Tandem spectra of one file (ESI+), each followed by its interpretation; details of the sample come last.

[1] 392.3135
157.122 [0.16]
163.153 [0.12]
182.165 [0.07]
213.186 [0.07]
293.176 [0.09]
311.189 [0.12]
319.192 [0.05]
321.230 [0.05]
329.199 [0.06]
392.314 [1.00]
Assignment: Tentative composition C22H43NNaO3+. This ion alone may not settle the call. RT 4.7 min.

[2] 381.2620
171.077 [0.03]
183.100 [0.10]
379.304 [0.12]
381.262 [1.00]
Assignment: Tentative composition C20H38NaO5+. This scan alone may not settle the call. RT 4.1 min.

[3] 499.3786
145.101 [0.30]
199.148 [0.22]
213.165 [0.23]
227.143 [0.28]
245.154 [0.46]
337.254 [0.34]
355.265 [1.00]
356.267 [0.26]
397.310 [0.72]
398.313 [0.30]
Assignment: Small ions: 145.101 C11H13+. RT 4.4 min.

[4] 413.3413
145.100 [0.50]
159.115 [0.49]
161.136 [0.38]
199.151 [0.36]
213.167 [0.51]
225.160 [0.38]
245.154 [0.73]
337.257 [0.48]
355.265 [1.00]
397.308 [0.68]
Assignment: Tentative composition C28H45O2+. RT 4.3 min.

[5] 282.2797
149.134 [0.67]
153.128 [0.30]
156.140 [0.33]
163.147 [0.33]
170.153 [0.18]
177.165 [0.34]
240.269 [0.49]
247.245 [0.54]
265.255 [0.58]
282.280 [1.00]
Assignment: Tentative composition C18H36NO+. RT 4.3 min.

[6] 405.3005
145.100 [0.23] C11H13+
147.117 [0.19] C11H15+
159.117 [0.30] C12H15+
161.133 [0.18]
199.147 [0.25] C15H19+
213.165 [0.28]
227.145 [0.31]
227.181 [0.19]
369.279 [1.00] C25H37O2+ loss of 2 H2O
370.281 [0.27]
Assignment: Likely Cholic Acid, Methyl Ester, COC(=O)CCC(C)C1CCC2C3C(O)CC4CC(O)CCC4(C)C3CC(O)C12C or a close isomer (C25H42O5, [M+H-H2O]+). Class: Steroids and steroid derivatives. RT 3.9 min.

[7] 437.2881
237.223 [0.15]
239.126 [0.13] C11H20NaO4+
254.250 [0.08]
267.156 [0.11] C13H24NaO4+
281.173 [0.10] C14H26NaO4+
295.187 [0.19] C15H28NaO4+
335.221 [0.17] C20H31O4+
393.260 [0.16] C21H38NaO5+ loss of C2H4O
435.310 [0.59]
437.287 [1.00] precursor
Assignment: Ion C23H42NaO6+, likely [M+Na]+ of C23H42O6; structure open. This scan alone may not settle the call. RT 4.6 min.

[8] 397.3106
145.101 [0.53] C11H13+
159.118 [0.41]
199.148 [0.49] C15H19+
211.149 [0.37] C16H19+
213.165 [0.59]
227.146 [0.31]
245.154 [0.35] C16H21O2+
355.264 [1.00] C24H35O2+ loss of C3H6
356.268 [0.31]
397.310 [0.80] precursor
Assignment: Tentative composition C27H41O2+. RT 4.4 min.

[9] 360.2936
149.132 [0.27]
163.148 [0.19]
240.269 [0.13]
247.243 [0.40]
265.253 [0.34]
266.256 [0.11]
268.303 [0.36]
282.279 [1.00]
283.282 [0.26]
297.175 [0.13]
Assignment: Small ions: 149.132 C11H17+. RT 4.3 min.

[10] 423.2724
149.132 [0.04] C11H17+
205.197 [0.05]
223.206 [0.04]
239.126 [0.15] C11H20NaO4+
241.215 [0.05] C15H29O2+
267.157 [0.12] C13H24NaO4+
281.173 [0.24] C14H26NaO4+
282.177 [0.04]
321.204 [0.10]
423.273 [1.00] precursor
Assignment: Tentative composition C22H40NaO6+. This scan alone may not settle the call. RT 4.2 min.

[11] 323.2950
147.117 [1.00] C11H15+
149.132 [0.48] C11H17+
151.112 [0.25] C10H15O+
161.133 [0.64] C12H17+
163.149 [0.26]
165.128 [0.26] C11H17O+
175.148 [0.42] C13H19+
179.144 [0.26] C12H19O+
189.166 [0.27]
245.227 [0.56] C18H29+ loss of C3H10O2
Assignment: A weak lead: FA 18:2 ester of isopropanol, C21H38O2, [M+H]+. RT 4.7 min.

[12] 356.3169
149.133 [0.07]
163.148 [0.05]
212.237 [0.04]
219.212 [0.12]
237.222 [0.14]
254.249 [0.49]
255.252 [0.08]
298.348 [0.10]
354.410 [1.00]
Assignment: Tentative composition C21H42NO3+. Some main peaks are unassigned, so the spectrum may be mixed. RT 4.7 min.

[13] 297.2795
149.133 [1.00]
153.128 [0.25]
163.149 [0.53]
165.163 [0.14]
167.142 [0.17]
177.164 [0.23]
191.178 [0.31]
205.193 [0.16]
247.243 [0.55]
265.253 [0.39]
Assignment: The ion is C19H37O2+. This scan alone may not settle the call. RT 4.4 min.

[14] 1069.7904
245.154 [0.03]
337.253 [0.11] C24H33O+
355.264 [0.11] C24H35O2+
397.311 [1.00] C27H41O2+
398.314 [0.30]
399.318 [0.05]
415.321 [0.22] C27H43O3+
416.325 [0.07]
499.379 [0.09] C32H51O4+
500.382 [0.03]
Assignment: Ion C64H109O12+, likely [2M+H]+ of C32H54O6; structure open. This ion alone may not settle the call. RT 4.4 min.

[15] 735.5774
378.299 [0.86]
379.284 [1.00] C23H39O4+
380.287 [0.22]
Assignment: Ion C42H80NaO8+, likely [2M+Na]+ of C21H40O4; structure open. This ion alone may not settle the call. RT 4.7 min.

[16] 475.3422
145.101 [0.09] C11H13+
147.117 [0.06] C11H15+
159.117 [0.09] C12H15+
213.164 [0.12] C16H21+
241.195 [0.05] C18H25+
245.154 [0.10] C16H21O2+
247.169 [0.06] C16H23O2+
337.252 [0.05]
355.264 [1.00] C24H35O2+
356.267 [0.30]
Assignment: Tentative composition C29H47O5+. RT 3.7 min.

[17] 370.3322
145.103 [0.06]
156.140 [0.06]
170.155 [0.04] C10H20NO+
213.164 [0.06]
268.264 [1.00] C17H34NO+
269.267 [0.20]
285.008 [0.14]
286.275 [0.49] C17H36NO2+ loss of C5H8O
287.279 [0.13]
299.063 [0.04]
Assignment: Ion C22H44NO3+, likely [M+H]+ of C22H43NO3; structure open. This scan alone may not settle the call. RT 4.7 min.

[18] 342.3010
149.132 [0.46] C11H17+
153.127 [0.25] C10H17O+
163.149 [0.23]
205.195 [1.00]
206.200 [0.18]
223.205 [0.81] C15H27O+
224.209 [0.19]
240.232 [0.62] C15H30NO+
241.232 [0.15]
258.243 [0.35] C15H32NO2+ loss of C5H8O
Assignment: Tentative composition C20H40NO3+. RT 3.8 min.

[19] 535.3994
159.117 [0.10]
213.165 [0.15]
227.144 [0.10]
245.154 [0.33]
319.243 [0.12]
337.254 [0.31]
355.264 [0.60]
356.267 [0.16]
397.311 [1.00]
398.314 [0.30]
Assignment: The ion is C32H55O6+. This ion alone may not settle the call. Some main peaks are unassigned, so the spectrum may be mixed. RT 4.4 min.

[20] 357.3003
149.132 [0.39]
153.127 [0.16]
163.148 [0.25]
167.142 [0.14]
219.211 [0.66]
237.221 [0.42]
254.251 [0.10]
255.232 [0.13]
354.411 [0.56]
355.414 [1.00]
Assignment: The ion is C21H41O4+. Some main peaks are unassigned, so the spectrum may be mixed. RT 4.5 min.

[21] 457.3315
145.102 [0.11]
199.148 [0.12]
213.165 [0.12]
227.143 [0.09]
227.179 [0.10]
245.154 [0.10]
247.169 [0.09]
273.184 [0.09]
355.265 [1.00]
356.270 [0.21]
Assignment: The ion is C29H45O4+. This scan alone may not settle the call. RT 3.5 min.

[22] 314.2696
153.163 [0.05] C11H21+
156.136 [0.05]
170.190 [0.08] C11H24N+
177.164 [0.33]
178.167 [0.05]
195.176 [0.33]
196.178 [0.05]
212.201 [1.00] C13H26NO+
213.203 [0.11]
230.213 [0.07]
Assignment: Tentative composition C18H36NO3+. This scan alone may not settle the call. RT 3.6 min.

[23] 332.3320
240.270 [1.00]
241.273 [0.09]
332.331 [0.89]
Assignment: Likely Benzyl-dimethyl-tetradecylammonium, CCCCCCCCCCCCCC[N+](C)(C)Cc1ccccc1 or a close isomer (C23H42N, [M]+). RT 3.4 min.

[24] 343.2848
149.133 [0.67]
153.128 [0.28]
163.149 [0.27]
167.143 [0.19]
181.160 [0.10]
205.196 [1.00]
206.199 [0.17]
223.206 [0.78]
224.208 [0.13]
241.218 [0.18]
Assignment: The ion is C20H39O4+. RT 4.3 min.

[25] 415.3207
145.101 [0.48] C11H13+
159.117 [0.55] C12H15+
185.134 [0.32]
213.164 [0.49] C16H21+
227.144 [0.41]
245.153 [0.91] C16H21O2+
337.253 [0.47] C24H33O+ loss of C3H10O2
355.263 [1.00] C24H35O2+ loss of C3H8O
397.311 [0.86] C27H41O2+ loss of H2O
398.314 [0.34]
Assignment: [M+H-2H2O]+ of C27H46O5; a weak lead is CC(C)OC(=O)CCC(C)C1CCC2C3C(O)CC4CC(O)CCC4(C)C3CC(O)C12C or something close to it. Class: Steroids and steroid derivatives. RT 4.4 min.
Candidates for C27H46O5 [M+H-2H2O]+, with the chance of each: CC(C)OC(=O)CCC(C)C1CCC2C3C(O)CC4CC(O)CCC4(C)C3CC(O)C12C, p=39%; CCCOC(=O)CCC(C)C1CCC2C3C(O)CC4CC(O)CCC4(C)C3CC(O)C12C, p=12%; CC(C)OC1CCC2(C)C(C1)CC(O)C1C2CC(O)C2(C)C(C(C)CCC(=O)O)CCC12, p=6%; none of these, p=43%

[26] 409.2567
193.121 [0.02]
239.126 [0.37] C13H19O4+
240.129 [0.03]
307.189 [0.47]
308.191 [0.09]
409.256 [1.00] precursor
Assignment: Tentative composition C21H38NaO6+. This scan alone may not settle the call. RT 4.4 min.

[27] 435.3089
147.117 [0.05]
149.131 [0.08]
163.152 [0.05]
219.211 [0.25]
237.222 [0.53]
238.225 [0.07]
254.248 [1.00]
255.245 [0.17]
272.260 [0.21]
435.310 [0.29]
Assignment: Precursor loses C6H12O6 to 255.245. Small ions: 147.117 C11H15+. RT 4.7 min.

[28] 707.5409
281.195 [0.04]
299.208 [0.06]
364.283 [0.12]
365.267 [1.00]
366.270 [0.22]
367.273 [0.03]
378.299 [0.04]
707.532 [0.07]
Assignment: Tentative composition C40H76NaO8+. RT 4.3 min.

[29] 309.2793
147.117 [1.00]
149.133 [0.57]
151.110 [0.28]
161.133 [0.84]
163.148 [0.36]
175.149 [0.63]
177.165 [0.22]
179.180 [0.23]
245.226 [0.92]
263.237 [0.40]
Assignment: Tentative composition C20H37O2+. This ion alone may not settle the call. RT 4.3 min.

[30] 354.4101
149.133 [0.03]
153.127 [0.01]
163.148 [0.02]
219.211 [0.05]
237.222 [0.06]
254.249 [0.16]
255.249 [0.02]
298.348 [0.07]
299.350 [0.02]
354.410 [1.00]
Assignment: Tentative composition C24H52N+. RT 4.7 min.

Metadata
MS platform: maXis
Material: synthetic acyl ester mixture with fatty acid C5:0
Method: LC-MS/MS, maXis Q-ToF, positive mode
Run type: standard
Data set: Synthetic mixtures of acyl esters
